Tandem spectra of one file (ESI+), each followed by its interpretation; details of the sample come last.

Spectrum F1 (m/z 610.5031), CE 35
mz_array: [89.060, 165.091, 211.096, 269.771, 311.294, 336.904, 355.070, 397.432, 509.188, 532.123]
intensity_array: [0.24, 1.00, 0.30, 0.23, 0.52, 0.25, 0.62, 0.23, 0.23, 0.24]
Low-mass fragments fit 165.091 C10H13O2+, 89.060 C4H9O2+. No formula scored well. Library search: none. RT = 446 s

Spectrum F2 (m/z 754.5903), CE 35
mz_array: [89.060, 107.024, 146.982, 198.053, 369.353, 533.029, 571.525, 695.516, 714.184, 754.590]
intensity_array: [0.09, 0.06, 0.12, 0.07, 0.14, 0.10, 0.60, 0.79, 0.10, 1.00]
Ion formula probably C41H83N2NaO6P+. The selected precursor is its M+1 isotope peak. The spectrum may be mixed. RT = 452 s

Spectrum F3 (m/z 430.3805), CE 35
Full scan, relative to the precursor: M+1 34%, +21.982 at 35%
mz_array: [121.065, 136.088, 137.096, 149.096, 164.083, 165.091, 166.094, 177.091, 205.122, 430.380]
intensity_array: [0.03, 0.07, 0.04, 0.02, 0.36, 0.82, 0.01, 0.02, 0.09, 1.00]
Low-mass fragments fit 165.091 C10H13O2+, 137.096 C9H13O+. Candidate ion formulas, none certain: C25H53NO2P+ (96% of fragment height). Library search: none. RT = 442 s

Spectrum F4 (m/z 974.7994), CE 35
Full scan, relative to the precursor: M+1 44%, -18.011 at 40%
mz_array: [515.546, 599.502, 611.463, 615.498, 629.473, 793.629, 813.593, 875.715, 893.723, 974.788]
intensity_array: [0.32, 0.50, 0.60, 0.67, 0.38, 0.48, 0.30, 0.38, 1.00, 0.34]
No formula scored well. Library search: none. RT = 453 s

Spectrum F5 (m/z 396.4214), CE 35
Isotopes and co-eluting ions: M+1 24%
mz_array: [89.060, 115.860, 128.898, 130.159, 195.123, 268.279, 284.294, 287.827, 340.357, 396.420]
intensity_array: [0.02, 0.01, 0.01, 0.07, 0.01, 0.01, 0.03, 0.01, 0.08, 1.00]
Low-mass fragments fit 130.159 C8H20N+, 89.060 C4H9O2+. No formula scored well. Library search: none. RT = 445 s

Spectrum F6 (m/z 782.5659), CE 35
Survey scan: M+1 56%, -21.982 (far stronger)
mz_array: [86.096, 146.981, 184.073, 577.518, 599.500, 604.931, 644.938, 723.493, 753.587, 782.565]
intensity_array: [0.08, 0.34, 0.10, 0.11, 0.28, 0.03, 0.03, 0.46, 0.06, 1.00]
label: ["C5H12N+", "C2H5NaO4P+", null, "C37H69O4+", null, null, null, "C39H73NaO8P+ (C3H9N lost)", null, "C42H82NNaO8P+ precursor"]
Likely the lipid PC 34:1 (C42H82NO8P, [M+Na]+). RT = 444 s

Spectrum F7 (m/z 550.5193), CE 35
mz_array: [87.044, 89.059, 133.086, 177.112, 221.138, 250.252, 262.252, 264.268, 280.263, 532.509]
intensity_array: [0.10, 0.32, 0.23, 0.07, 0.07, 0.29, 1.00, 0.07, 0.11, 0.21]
label: ["C4H7O2+", null, null, null, null, "C17H32N+", "C18H32N+", "C18H34N+", "C18H34NO+", "C35H66NO2+ (H2O lost)"]
A weak lead: Cer 35:2;O2, C35H67NO3, [M+H]+. The spectrum may be mixed. RT = 443 s

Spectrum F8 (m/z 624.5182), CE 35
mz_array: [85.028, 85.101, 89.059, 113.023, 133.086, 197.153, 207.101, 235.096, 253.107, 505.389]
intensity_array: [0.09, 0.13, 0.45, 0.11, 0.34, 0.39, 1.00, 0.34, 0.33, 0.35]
label: ["C4H5O2+", "C6H13+", null, "C5H5O3+", null, "C12H21O2+", "C12H15O3+", "C13H15O4+", "C13H17O5+", null]
Ion formula probably C37H70NO6+. This spectrum alone may not be enough to confirm it. The spectrum may be mixed. RT = 448 s

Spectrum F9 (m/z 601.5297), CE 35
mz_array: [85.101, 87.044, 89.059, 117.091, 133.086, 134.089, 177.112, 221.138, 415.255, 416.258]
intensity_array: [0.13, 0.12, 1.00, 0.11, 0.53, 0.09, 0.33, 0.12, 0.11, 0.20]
Low-mass fragments fit 117.091 C6H13O2+, 89.059 C4H9O2+, 87.044 C4H7O2+, 85.101 C6H13+. No formula scored well. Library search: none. The spectrum may be mixed. RT = 450 s

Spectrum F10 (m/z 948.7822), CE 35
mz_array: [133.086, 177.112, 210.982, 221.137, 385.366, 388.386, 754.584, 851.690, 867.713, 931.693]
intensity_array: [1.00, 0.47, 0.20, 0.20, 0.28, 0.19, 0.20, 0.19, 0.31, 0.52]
No formula scored well. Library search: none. The spectrum may be mixed. RT = 450 s

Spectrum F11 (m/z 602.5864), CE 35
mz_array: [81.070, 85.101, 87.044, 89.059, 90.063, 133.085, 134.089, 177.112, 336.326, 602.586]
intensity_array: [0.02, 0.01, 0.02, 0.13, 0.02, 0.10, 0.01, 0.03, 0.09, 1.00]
label: ["C6H9+", "C6H13+", "C4H7O2+", null, null, null, null, null, "C22H42NO+", "C40H76NO2+ precursor"]
Ion formula probably C40H76NO2+. This spectrum alone may not be enough to confirm it. The spectrum may be mixed. RT = 451 s

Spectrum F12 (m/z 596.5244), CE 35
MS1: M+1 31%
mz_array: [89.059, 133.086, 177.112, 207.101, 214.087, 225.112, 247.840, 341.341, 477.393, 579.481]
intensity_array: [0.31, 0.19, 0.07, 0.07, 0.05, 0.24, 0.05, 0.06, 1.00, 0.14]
Low-mass fragments fit 89.059 C4H9O2+. No formula scored well. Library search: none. RT = 441 s

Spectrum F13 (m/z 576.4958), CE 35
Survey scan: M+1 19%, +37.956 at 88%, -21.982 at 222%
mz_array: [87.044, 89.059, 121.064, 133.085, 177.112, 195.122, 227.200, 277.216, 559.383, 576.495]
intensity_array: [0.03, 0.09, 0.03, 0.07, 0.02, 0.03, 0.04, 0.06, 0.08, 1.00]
label: ["C4H7O2+", null, "C8H9O+", null, null, null, "C14H27O2+", "C18H29O2+", null, "C34H67NNaO4+ precursor"]
Likely the lipid Cer 34:1;O3 (C34H67NO4, [M+Na]+). This ion alone may not settle the call. RT = 440 s

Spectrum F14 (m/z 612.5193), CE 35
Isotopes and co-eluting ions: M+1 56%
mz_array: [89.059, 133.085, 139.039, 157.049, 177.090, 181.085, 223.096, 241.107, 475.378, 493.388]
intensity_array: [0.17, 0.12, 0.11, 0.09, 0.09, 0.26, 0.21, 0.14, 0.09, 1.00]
Low-mass fragments fit 157.049 C7H9O4+, 139.039 C7H7O3+, 89.059 C4H9O2+. No formula scored well. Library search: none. RT = 441 s

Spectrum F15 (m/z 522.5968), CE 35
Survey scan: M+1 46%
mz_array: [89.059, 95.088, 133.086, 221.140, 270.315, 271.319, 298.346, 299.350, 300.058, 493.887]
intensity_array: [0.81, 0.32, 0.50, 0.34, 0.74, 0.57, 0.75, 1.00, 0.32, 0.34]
Ion formula probably C36H76N+. Much of the strong signal is not assigned to this ion. RT = 443 s

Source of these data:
Organism: Homo sapiens
Mass spectrometer: Obitrap ID-X Tribrid
Material: tibial bone
Method: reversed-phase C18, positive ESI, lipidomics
Clinical group: deceased body donor
Decomposition stage: Fresh
Time: 2-10 days (fresh, pre-placement)
Study: The “ForensOMICS” approach to forensic post-mortem interval estimation: combining metabolomics, lipidomics and proteomics for the analysis human skeletal remains
Repository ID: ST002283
